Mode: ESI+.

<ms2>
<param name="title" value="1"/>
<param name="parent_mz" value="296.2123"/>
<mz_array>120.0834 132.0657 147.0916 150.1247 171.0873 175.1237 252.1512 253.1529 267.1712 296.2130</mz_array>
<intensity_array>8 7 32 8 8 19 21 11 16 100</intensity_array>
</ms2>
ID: Candidate ion formulas, none certain: C19H26N3+ 0.09. Retention 301 s.

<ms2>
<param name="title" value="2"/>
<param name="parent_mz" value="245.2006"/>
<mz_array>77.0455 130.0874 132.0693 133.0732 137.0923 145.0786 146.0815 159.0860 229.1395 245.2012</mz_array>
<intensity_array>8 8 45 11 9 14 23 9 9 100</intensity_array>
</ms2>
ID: Best ion formula, uncertain: C16H25N2+. Retention 307 s.

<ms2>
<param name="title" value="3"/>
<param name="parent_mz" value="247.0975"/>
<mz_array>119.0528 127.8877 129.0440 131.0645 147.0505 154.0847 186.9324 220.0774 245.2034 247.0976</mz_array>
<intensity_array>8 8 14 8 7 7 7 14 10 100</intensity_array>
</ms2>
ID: Best ion formula, uncertain: C15H11N4+. This scan alone may not settle the call. Retention 313 s.

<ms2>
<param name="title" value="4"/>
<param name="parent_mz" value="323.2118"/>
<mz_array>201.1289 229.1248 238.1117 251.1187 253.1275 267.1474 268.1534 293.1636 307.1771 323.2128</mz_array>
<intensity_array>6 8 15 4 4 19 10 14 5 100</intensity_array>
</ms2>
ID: Fragments: 307.1771 C20H23N2O+, 293.1636 C19H21N2O+, 267.1474 C17H19N2O+, 201.1289 C14H17O+. Best ion formula, uncertain: C21H27N2O+. Retention 322 s.

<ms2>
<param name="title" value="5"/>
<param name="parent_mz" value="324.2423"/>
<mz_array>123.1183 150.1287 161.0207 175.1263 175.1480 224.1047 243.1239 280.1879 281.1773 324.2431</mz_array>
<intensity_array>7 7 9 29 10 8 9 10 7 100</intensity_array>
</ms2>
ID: Main product ions: 175.1480 C13H19+, 150.1287 C10H16N+, 123.1183 C9H15+. Best ion formula, uncertain: C21H30N3+. Retention 331 s.

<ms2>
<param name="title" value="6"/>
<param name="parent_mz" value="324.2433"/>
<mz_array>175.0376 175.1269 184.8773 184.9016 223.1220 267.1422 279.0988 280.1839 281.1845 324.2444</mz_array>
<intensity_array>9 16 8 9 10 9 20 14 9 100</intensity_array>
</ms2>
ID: Best ion formula, uncertain: C21H30N3+. Retention 334 s.

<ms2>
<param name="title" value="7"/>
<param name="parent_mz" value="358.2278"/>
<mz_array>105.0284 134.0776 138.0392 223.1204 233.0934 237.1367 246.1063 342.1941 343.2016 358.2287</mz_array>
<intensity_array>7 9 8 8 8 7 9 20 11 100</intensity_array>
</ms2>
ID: Peaks explained: 342.1941 C23H24N3+, 237.1367 C16H17N2+, 223.1204 C15H15N2+. Best ion formula, uncertain: C24H28N3+. Retention 337 s.

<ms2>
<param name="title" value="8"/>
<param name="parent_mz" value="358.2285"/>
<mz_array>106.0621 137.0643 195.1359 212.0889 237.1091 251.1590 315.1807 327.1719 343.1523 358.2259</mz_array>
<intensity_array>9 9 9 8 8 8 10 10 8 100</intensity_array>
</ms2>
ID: Best ion formula, uncertain: C24H28N3+. This scan alone may not settle the call. Retention 339 s.

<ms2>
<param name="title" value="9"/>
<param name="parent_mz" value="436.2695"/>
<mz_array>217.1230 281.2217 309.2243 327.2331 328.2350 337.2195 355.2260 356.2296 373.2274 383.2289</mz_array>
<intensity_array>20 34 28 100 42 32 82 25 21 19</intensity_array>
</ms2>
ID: Fragment formulas: 355.2260 C23H31O3+, 327.2331 C22H31O2+. Best ion formula, uncertain: C24H38NO6+. Estimated probability 0.58. Retention 375 s.

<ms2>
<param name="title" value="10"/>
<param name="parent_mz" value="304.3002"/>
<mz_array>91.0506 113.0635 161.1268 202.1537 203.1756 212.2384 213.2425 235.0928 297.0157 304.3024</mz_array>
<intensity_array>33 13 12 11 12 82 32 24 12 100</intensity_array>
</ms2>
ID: The ion is C21H38N+. Some main peaks are unassigned, so the spectrum may be mixed. Retention 387 s.

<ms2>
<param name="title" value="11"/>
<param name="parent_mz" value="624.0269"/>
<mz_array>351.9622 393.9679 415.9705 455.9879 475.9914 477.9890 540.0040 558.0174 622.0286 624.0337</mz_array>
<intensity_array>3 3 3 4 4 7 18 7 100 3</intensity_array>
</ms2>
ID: Likely inorganic or metal-containing ion. This scan alone may not settle the call. Estimated probability 0.58. Retention 391 s.

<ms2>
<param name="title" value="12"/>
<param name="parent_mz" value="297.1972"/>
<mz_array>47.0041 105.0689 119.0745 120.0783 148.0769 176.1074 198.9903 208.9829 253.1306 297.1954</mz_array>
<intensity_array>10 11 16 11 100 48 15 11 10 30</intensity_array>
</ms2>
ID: Assigned ions: 253.1306 C16H17N2O+, 176.1074 C11H14NO+, 148.0769 C9H10NO+, 105.0689 C8H9+. Best ion formula, uncertain: C19H25N2O+. Estimated probability 0.64. Retention 418 s.

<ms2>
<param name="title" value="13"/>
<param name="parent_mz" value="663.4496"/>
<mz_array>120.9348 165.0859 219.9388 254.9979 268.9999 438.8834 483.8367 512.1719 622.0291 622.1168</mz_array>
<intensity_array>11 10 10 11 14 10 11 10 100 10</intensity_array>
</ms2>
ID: Best ion formula, uncertain: C42H64O4P+. Another ion of the same compound would help confirm this. Some main peaks are unassigned, so the spectrum may be mixed. Retention 419 s.

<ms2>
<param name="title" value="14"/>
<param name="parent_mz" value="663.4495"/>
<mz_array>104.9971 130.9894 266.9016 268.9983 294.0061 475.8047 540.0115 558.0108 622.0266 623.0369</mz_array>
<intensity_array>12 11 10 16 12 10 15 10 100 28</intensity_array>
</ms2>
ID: Best ion formula, uncertain: C42H64O4P+. Another ion of the same compound would help confirm this. Some main peaks are unassigned, so the spectrum may be mixed. Retention 420 s.

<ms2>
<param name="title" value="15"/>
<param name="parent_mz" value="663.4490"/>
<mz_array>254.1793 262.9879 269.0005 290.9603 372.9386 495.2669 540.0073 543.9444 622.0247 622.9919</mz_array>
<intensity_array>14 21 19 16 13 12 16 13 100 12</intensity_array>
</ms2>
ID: Best ion formula, uncertain: C42H64O4P+. Another ion of the same compound would help confirm this. Some main peaks are unassigned, so the spectrum may be mixed. Retention 431 s.

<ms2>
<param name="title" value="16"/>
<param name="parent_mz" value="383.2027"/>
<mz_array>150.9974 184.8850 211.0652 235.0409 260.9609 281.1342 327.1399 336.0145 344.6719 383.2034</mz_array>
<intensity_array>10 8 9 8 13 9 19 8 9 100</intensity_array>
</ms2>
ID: Main product ions: 327.1399 C14H24NaO7+, 281.1342 C13H22NaO5+. [M+Na]+ of C18H32O7; best candidate, uncertain: Tributyl citrate, CCCCOC(=O)CC(O)(CC(=O)OCCCC)C(=O)OCCCC. Retention 463 s.

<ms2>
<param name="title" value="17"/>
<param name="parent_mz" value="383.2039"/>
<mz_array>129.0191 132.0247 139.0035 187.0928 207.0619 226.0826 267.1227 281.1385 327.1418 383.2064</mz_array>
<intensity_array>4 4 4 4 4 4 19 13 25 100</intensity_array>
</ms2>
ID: Peaks explained: 327.1418 C14H24NaO7+, 267.1227 C12H20NaO5+, 187.0928 C7H16NaO4+. [M+Na]+ of C18H32O7; best candidate, uncertain: Tributyl citrate, CCCCOC(=O)CC(O)(CC(=O)OCCCC)C(=O)OCCCC. Estimated probability 0.61. Retention 464 s.
Possible structures for C18H32O7 [M+Na]+ (probability): Tributyl citrate, CCCCOC(=O)CC(O)(CC(=O)OCCCC)C(=O)OCCCC, p=0.61; C#CCOCCOCCOCCOCCOCCC(=O)OC(C)(C)C, p=0.03; tris(2-methylpropyl) 2-hydroxypropane-1,2,3-tricarboxylate, CC(C)COC(=O)CC(O)(CC(=O)OCC(C)C)C(=O)OCC(C)C, p=0.03; something else, p=0.33

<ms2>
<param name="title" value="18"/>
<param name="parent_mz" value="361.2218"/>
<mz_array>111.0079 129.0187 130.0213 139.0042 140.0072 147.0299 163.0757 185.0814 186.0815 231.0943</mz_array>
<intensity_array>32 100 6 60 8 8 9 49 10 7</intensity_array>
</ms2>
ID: Assigned ions: 185.0814 C9H13O4+, 163.0757 C10H11O2+, 129.0187 C5H5O4+, 111.0079 C5H3O3+. Likely Tributyl citrate, CCCCOC(=O)CC(O)(CC(=O)OCCCC)C(=O)OCCCC (C18H32O7, [M+H]+). Likely class: Carboxylic acids and derivatives. Estimated probability 0.75. Retention 465 s.
Possible structures for C18H32O7 [M+H]+ (probability): Tributyl citrate, CCCCOC(=O)CC(O)(CC(=O)OCCCC)C(=O)OCCCC, p=0.75; dibutyl 2-(1-butylperoxyethenyl)-2-hydroxybutanedioate, C=C(OOCCCC)C(O)(CC(=O)OCCCC)C(=O)OCCCC, p=0.05; tris(2-methylpropyl) 2-hydroxypropane-1,2,3-tricarboxylate, CC(C)COC(=O)CC(O)(CC(=O)OCC(C)C)C(=O)OCC(C)C, p=0.04; something else, p=0.16

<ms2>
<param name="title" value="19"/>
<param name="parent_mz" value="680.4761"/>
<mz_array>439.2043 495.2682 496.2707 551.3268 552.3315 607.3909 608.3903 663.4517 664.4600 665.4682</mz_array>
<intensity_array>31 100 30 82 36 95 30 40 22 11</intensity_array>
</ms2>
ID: Fragments: 663.4517 C42H64O4P+, 607.3909 C38H56O4P+, 551.3268 C34H48O4P+, 495.2682 C30H40O4P+. Best ion formula, uncertain: C42H67NO4P+. Likely class: Organic phosphoric acids and derivatives. Estimated probability 0.75. Retention 497 s.

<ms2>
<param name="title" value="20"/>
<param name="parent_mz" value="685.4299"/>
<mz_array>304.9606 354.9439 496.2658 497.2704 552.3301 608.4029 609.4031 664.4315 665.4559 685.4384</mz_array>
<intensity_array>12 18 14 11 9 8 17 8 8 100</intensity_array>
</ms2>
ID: Best ion formula, uncertain: C42H63NaO4P+. Another ion of the same compound would help confirm this. Retention 498 s.

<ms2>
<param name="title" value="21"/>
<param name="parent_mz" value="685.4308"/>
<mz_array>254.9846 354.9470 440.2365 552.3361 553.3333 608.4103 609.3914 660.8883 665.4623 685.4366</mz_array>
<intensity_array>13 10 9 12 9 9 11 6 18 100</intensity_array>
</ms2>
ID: Best ion formula, uncertain: C42H63NaO4P+. Another ion of the same compound would help confirm this. Retention 499 s.

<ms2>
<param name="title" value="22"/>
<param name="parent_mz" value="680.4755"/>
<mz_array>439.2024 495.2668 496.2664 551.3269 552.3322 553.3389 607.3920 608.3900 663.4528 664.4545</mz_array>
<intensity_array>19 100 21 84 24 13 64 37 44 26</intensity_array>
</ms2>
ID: Assigned ions: 663.4528 C42H64O4P+, 607.3920 C38H56O4P+, 551.3269 C34H48O4P+, 495.2668 C30H40O4P+. Best ion formula, uncertain: C42H67NO4P+. Likely class: Organic phosphoric acids and derivatives. Estimated probability 0.86. Retention 499 s.

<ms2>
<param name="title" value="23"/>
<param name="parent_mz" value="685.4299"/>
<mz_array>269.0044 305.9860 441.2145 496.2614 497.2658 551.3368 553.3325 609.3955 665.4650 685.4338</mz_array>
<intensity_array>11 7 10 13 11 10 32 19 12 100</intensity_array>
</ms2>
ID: Best ion formula, uncertain: C42H63NaO4P+. Another ion of the same compound would help confirm this. Retention 502 s.

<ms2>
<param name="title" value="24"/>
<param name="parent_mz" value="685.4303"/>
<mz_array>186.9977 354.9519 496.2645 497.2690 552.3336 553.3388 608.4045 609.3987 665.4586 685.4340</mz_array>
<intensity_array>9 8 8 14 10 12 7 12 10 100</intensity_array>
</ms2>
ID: Best ion formula, uncertain: C42H63NaO4P+. Another ion of the same compound would help confirm this. Retention 503 s.

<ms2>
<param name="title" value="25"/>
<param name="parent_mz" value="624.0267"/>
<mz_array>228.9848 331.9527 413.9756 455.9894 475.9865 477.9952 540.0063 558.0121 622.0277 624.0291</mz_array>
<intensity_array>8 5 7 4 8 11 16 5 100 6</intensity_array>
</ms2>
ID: Likely inorganic or metal-containing ion. This scan alone may not settle the call. Estimated probability 0.55. Retention 508 s.

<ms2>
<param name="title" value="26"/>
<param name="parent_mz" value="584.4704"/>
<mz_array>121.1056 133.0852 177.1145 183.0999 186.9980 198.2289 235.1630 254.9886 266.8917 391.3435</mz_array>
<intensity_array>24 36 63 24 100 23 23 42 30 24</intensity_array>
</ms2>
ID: Assigned ions: 183.0999 C10H15O3+, 133.0852 C6H13O3+. Best ion formula, uncertain: C30H66NO9+. Some main peaks are unassigned, so the spectrum may be mixed. Retention 533 s.

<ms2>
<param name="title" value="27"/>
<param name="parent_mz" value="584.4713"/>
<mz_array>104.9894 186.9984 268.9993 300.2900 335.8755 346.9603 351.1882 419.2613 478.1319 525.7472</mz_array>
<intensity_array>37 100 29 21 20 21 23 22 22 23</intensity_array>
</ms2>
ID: Best ion formula, uncertain: C30H66NO9+. This scan alone may not settle the call. Some main peaks are unassigned, so the spectrum may be mixed. Retention 536 s.

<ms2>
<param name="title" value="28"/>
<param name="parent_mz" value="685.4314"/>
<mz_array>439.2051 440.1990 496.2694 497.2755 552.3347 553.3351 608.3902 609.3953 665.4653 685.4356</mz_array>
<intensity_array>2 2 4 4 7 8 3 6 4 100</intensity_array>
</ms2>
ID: Best ion formula, uncertain: C42H63NaO4P+. Another ion of the same compound would help confirm this. Retention 552 s.

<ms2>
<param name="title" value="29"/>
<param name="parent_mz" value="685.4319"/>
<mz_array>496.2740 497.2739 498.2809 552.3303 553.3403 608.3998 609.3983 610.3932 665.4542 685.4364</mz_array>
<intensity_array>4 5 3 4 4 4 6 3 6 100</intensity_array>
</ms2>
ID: Best ion formula, uncertain: C42H63NaO4P+. Another ion of the same compound would help confirm this. Retention 553 s.

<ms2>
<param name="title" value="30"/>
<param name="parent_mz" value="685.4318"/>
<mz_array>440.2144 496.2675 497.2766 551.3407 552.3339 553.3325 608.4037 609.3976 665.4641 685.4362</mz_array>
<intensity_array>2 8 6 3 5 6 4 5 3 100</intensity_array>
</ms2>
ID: Likely Tris(2,4-di-tert-butylphenyl)phosphate, CC(C)(C)c1ccc(OP(=O)(Oc2ccc(C(C)(C)C)cc2C(C)(C)C)Oc2ccc(C(C)(C)C)cc2C(C)(C)C)c(C(C)(C)C)c1 (C42H63O4P, [M+Na]+). Likely class: Organic phosphoric acids and derivatives. Another ion of the same compound would help confirm this. Estimated probability 0.75. Retention 557 s.

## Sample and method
Instrument: impact
Study design: Marine sea surface water and sea spray aerosol samples were collected over a period of weeks in a mesocosm-type study (CAICE). Surface water was extracted on C18 or carbon (CARB) solid-phase filters and compared with aerosol samples by LC-MS.
Extract: carbon solid-phase filter
Method: injection 20 uL
Material: sea surface water
Title: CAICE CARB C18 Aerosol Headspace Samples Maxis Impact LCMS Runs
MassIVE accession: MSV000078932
